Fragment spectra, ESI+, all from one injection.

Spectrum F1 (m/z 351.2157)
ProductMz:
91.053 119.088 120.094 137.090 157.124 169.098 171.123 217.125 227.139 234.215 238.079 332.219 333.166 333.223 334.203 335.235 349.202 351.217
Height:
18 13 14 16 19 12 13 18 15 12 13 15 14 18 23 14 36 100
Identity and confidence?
Ion formula probably C20H31O5+. A better scan would help confirm this. Much of the strong signal is not assigned to this ion. RT 288 s.

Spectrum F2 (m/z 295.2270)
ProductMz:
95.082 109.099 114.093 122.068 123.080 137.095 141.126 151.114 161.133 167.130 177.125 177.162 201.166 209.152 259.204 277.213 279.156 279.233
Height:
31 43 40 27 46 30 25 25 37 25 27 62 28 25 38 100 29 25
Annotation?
The ion is C18H31O3+. Much of the strong signal is not assigned to this ion. RT 298 s.

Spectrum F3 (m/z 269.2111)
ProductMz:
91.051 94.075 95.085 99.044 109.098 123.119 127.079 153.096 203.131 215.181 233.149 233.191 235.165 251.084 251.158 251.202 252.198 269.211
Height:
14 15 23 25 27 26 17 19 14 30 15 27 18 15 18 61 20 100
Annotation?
The ion is C16H29O3+. Much of the strong signal is not assigned to this ion. RT 297 s.

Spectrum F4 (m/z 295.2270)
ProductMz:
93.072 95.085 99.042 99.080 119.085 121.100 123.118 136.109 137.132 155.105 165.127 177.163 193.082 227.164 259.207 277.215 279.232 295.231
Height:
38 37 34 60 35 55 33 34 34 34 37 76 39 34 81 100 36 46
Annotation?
The ion is C18H31O3+. RT 299 s.

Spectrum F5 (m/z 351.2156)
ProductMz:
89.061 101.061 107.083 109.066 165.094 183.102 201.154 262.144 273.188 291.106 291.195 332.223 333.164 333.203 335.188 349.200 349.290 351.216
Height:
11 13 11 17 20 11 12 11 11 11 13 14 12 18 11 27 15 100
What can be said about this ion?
Ion formula probably C20H31O5+. A better scan would help confirm this. RT 287 s.

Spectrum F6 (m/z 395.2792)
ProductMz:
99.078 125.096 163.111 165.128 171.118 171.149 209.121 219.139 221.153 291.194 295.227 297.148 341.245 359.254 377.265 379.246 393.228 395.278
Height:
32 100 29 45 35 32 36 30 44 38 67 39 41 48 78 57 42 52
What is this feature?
The ion is C23H39O5+. A better scan would help confirm this. RT 297 s.

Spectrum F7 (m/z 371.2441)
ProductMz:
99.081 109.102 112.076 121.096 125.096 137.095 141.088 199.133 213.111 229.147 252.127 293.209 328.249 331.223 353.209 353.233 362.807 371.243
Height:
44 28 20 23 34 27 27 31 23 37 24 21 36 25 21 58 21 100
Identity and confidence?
Ion formula probably C20H35O6+. A better scan would help confirm this. Much of the strong signal is not assigned to this ion. RT 288 s.

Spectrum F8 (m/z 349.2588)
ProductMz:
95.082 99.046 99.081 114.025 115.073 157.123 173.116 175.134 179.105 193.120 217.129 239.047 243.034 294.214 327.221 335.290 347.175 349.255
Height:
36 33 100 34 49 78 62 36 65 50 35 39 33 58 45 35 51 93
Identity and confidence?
Ion formula probably C18H37O6+. RT 298 s.

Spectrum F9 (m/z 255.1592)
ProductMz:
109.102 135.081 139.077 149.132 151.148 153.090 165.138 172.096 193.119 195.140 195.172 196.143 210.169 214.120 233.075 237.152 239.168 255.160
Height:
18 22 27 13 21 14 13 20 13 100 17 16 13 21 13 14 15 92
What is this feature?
Ion formula probably C14H23O4+. Much of the strong signal is not assigned to this ion. RT 288 s.

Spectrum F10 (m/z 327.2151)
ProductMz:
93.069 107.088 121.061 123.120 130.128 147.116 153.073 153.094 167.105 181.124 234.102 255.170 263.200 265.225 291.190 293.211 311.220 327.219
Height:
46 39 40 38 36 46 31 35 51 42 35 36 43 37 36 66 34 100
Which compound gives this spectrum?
Ion formula probably C18H31O5+. A better scan would help confirm this. RT 293 s.

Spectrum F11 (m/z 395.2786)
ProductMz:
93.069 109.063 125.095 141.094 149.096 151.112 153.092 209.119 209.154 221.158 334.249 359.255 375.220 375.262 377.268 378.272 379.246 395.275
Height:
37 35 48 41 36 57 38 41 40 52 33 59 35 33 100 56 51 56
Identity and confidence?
Losses from the precursor: H2O to 377.268. By mass alone: 151.112 C10H15O+, 149.096 C10H13O+. RT 291 s.

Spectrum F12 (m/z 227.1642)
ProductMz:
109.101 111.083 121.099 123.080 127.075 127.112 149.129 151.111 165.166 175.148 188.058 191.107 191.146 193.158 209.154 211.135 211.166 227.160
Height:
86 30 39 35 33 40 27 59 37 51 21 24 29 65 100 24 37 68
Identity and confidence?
Formula candidates: C13H23O3+ (43% of fragment height). Assuming C13H23O3+: main product ions: 209.154 C13H21O2+, 127.112 C8H15O+, 127.075 C7H11O2+, 123.080 C8H11O+, 109.101 C8H13+. Losses from the precursor: H2O to 209.154. RT 287 s.

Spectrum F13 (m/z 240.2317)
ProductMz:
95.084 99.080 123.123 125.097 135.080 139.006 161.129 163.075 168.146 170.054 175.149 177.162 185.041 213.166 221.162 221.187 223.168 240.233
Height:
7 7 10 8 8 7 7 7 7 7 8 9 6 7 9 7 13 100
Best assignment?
Ion formula probably C15H30NO+. A better scan would help confirm this. RT 297 s.

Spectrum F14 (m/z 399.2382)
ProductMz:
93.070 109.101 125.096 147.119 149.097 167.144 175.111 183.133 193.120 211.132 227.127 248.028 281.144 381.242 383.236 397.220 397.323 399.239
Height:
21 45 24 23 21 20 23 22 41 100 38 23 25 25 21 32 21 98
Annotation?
Ion formula probably C21H35O7+. RT 296 s.

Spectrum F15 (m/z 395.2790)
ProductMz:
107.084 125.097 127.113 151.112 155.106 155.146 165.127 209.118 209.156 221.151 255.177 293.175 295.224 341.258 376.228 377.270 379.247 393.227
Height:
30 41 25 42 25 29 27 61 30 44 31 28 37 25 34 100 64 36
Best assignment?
The ion is C23H39O5+. A better scan would help confirm this. RT 298 s.

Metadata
Listed for the study as a whole: Homo sapiens, environmental samples
Acquired on: maXis
Study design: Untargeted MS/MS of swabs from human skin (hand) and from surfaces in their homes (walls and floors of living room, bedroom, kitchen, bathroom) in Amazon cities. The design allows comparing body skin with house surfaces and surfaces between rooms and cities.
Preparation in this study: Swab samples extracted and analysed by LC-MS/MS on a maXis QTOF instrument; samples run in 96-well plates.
Material: house wall surface
Study: Amazon skin and environmental samples
Tags: Amazon, skin, environment
Accession: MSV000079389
